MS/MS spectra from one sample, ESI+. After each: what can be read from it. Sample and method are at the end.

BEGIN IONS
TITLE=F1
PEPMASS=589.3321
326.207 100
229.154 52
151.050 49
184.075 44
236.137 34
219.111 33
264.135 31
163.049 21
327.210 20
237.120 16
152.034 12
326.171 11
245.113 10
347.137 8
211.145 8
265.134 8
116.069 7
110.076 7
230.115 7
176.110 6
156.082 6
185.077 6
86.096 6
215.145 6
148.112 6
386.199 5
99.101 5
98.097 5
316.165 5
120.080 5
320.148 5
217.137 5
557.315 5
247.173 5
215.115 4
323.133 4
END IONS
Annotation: Small ions: 148.112 C10H14N+, 116.069 C5H10NO2+, 98.097 C6H12N+, 86.096 C5H12N+. Elutes at 3.0 min.

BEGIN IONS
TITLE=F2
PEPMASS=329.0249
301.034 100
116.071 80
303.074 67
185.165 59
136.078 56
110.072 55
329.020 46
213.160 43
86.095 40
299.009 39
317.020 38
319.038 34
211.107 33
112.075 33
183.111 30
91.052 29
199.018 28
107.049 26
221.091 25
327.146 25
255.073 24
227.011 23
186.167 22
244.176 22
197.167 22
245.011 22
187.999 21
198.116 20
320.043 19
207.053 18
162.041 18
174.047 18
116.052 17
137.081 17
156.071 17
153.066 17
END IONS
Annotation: Small ions: 116.071 C5H10NO2+, 86.095 C5H12N+. Commonly read as 86.095 (leucine or isoleucine immonium), though other structures fit. Elutes at 2.0 min.

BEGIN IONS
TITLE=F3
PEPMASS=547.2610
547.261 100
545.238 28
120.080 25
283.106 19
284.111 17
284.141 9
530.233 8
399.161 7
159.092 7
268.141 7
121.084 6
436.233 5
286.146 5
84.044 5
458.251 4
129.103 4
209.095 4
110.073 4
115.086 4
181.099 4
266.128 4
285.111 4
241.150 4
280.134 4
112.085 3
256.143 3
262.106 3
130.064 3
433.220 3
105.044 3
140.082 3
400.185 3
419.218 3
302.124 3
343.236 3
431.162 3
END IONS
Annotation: Ion C24H35N8O7+, likely [M+H]+ of C24H34N8O7; structure open. Class: Polypeptides. A better scan would help confirm this. Elutes at 1.5 min.
Peak assignments: 84.044 C4H6NO+; 105.044 C6H5N2+; 112.085 C5H10N3+; 115.086 C5H11N2O+; 120.080 C8H10N+; 129.103 C6H13N2O+; 130.064 C9H8N+; 140.082 C6H10N3O+; 159.092 C10H11N2+; 181.099 C14H13+; 209.095 C15H13O+; 256.143 C15H18N3O+; 266.128 C16H16N3O+; 433.220 C20H29N6O5+ loss of C4H6N2O2; 458.251 C22H32N7O4+ loss of C2H3NO3; 530.233 C24H32N7O7+ loss of NH3; 547.261 precursor
Candidates for C24H34N8O7 [M+H]+, with the chance of each: N=C(N)NCCCC(NC(=O)C1CCC(=O)N1)C(=O)NC(Cc1ccccc1)C(=O)NC(CC(N)=O)C(=O)O (in silico): 0.14; other: 0.86

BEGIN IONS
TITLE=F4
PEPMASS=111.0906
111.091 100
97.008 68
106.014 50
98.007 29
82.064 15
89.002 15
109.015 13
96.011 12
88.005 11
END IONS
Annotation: Ion formula C6H11N2+; adduct and structure open. A better scan would help confirm this. Elutes at 9.0 min.

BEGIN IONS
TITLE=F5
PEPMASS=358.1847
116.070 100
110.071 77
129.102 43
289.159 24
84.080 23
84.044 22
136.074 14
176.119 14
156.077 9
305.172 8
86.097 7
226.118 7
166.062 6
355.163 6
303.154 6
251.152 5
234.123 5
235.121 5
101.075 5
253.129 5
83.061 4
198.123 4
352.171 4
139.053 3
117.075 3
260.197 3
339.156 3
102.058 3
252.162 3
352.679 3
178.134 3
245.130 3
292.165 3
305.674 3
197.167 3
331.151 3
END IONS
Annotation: Small ions: 116.070 C5H10NO2+, 86.097 C5H12N+, 84.080 C5H10N+. Commonly read as 84.080 (lysine or pipecolate immonium), though other structures fit. Elutes at 1.8 min.

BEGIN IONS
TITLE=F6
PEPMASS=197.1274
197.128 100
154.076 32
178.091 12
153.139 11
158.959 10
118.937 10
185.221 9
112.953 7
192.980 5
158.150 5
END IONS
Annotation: Ion formula probably C10H17N2O2+. A better scan would help confirm this. Elutes at 7.0 min.

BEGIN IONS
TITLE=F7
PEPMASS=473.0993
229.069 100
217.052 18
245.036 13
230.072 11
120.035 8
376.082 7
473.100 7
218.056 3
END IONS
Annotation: Formula candidates: C20H22N2NaO8S+ 0.12. Elutes at 2.7 min.

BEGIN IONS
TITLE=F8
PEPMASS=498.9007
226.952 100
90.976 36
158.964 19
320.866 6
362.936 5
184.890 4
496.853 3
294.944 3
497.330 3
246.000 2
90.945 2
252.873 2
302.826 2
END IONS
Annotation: Reads as inorganic or metal-containing ion. Elutes at 10.0 min.

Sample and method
Study organism: Escherichia coli
Acquired on: maXis 4G
Preparation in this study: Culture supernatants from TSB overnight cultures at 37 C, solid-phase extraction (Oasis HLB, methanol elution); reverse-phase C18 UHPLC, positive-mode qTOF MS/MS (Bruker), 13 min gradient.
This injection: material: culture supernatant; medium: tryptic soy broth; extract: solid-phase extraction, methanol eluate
Data set: AMG Bloom Attack
Repository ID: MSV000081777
